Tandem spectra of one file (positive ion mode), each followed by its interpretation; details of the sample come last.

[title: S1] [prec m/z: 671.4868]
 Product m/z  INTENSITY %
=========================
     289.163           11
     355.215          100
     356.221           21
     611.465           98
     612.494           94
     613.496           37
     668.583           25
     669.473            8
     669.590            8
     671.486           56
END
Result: Composition C39H68NaO7+; not identified further. Elutes at 10.0 min.

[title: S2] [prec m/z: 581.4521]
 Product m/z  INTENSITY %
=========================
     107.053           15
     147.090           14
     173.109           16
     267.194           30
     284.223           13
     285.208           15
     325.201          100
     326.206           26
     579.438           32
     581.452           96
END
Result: Formula: undetermined. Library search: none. Elutes at 10.1 min.

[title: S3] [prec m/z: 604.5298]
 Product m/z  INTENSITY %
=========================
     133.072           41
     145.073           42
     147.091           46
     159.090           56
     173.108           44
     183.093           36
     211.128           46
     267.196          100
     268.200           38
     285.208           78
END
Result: Formula: undetermined. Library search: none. Elutes at 10.1 min.

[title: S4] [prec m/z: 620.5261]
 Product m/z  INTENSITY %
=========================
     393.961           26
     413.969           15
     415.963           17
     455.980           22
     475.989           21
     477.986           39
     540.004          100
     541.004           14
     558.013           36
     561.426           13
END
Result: Reads as inorganic or metal-containing ion. Confidence 0.80. Elutes at 10.3 min.

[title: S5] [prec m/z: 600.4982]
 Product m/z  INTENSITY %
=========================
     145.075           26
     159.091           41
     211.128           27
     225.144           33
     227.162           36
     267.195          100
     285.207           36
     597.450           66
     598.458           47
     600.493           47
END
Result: Formula: undetermined. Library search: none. Elutes at 10.4 min.

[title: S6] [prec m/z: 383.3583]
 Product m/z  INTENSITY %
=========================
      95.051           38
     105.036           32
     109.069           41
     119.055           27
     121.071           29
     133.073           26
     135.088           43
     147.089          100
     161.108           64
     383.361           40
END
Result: Fragments with one fitting formula: 161.108 C10H13N2+. Formula: undetermined. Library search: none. Elutes at 10.5 min.

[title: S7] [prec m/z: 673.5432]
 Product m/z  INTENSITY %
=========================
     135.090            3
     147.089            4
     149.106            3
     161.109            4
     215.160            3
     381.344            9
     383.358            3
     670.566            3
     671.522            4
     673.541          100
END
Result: Best ion formula, uncertain: C42H73O6+. This scan alone may not settle the call. Elutes at 10.5 min.

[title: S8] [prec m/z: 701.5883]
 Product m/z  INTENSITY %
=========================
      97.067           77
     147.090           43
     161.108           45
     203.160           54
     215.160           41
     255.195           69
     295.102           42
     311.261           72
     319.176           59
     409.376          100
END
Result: Fragments with one fitting formula: 161.108 C10H13N2+. Formula: undetermined. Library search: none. Elutes at 10.6 min.

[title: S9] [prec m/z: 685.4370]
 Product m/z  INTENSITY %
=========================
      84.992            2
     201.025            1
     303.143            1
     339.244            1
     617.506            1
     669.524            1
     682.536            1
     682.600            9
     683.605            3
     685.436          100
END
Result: Best ion formula, uncertain: C42H63NaO4P+. Another ion of the same compound would help confirm this. Elutes at 10.9 min.

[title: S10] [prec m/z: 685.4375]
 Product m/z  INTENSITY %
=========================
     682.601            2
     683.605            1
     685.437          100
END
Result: Composition C42H63NaO4P+; not identified further. Another ion of the same compound would help confirm this. Elutes at 11.0 min.

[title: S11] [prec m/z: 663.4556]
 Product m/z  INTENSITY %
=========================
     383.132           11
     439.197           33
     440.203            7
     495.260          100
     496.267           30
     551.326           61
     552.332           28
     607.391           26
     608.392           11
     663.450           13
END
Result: Composition C42H64O4P+; not identified further. This scan alone may not settle the call. Much of the strong signal is not assigned to this ion. Elutes at 11.0 min.

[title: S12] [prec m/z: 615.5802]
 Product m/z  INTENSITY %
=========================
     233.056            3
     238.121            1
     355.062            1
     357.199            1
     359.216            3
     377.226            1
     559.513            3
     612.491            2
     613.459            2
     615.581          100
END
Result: Reads as inorganic or metal-containing ion. This scan alone may not settle the call. Confidence 0.78. Elutes at 11.1 min.

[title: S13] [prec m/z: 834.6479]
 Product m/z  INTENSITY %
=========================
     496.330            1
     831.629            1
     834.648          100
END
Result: Best ion formula, uncertain: C47H89NNaO9+. Another ion of the same compound would help confirm this. Elutes at 11.2 min.

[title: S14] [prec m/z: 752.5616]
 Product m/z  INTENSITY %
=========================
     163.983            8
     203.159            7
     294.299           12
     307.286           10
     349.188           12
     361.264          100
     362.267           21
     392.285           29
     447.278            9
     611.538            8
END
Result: Composition C43H79NO7P+; not identified further. This scan alone may not settle the call. Elutes at 12.1 min.

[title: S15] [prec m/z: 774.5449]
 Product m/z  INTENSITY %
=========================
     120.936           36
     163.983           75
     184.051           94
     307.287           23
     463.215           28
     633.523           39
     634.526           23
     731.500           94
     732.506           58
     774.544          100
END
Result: Tentatively the lipid PE O-38:5 (C43H78NO7P, [M+Na]+). Another ion of the same compound would help confirm this. Confidence 0.55. Elutes at 12.2 min.
Fragment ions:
  731.500: C41H73NaO7P+ loss of C2H5N
  732.506: C41H74NaO7P+•
  774.544: C43H78NNaO7P+ (precursor)

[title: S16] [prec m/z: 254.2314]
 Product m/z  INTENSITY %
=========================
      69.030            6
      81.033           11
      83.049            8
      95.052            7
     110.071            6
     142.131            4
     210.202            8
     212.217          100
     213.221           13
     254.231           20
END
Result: Formula: undetermined. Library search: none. Elutes at 12.2 min.

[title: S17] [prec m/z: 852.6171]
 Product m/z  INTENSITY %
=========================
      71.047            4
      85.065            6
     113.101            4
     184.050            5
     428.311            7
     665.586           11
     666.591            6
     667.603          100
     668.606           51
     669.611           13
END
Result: Best ion formula, uncertain: C48H87NO9P+. Confidence 0.52. Elutes at 12.2 min.
Fragment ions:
  85.065: C5H9O+
  667.603: C45H79O3+

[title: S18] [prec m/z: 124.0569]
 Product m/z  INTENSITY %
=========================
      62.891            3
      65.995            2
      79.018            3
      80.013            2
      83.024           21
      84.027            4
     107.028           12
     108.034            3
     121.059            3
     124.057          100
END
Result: Formula: undetermined. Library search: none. Elutes at 12.2 min.

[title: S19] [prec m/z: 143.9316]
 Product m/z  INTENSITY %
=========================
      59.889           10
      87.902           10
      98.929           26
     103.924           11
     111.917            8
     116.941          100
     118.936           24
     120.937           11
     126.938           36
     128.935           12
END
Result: Reads as inorganic or metal-containing ion. Confidence 0.80. Elutes at 12.3 min.

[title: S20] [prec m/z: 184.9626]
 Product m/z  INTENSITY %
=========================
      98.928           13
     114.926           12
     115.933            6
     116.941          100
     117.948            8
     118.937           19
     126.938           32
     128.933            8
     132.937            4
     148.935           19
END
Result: Reads as inorganic or metal-containing ion. Confidence 0.80. Elutes at 12.3 min.

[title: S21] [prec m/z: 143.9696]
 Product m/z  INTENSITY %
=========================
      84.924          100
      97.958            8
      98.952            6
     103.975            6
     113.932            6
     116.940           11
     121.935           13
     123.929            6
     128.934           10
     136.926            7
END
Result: Reads as inorganic or metal-containing ion. Confidence 0.80. Elutes at 12.3 min.

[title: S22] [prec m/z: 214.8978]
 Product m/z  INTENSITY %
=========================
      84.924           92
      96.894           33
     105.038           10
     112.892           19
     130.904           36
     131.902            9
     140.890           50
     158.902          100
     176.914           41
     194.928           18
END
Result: Reads as inorganic or metal-containing ion. Confidence 0.80. Elutes at 12.3 min.

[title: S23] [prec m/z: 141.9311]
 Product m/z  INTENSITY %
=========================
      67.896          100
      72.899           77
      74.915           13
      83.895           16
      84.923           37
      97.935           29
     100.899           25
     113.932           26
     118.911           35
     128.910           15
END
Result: Reads as inorganic or metal-containing ion. Confidence 0.80. Elutes at 12.5 min.

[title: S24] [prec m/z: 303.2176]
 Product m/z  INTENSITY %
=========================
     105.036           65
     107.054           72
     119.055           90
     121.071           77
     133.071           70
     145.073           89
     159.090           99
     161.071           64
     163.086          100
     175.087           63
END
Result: Formula: undetermined. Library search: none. Elutes at 12.5 min.

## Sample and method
Species: Sarcophyton trocheliophorum
Instrument: maXis
Run details: setting: Turtle Cove; method: C18 reverse phase, ESI positive, maXis; material: soft coral crude extract; extract: dichloromethane-methanol (1:1); latitude and longitude as deposited: 7.08 N, 134.26 E
Title: Sarcophyton coral samples from Palau
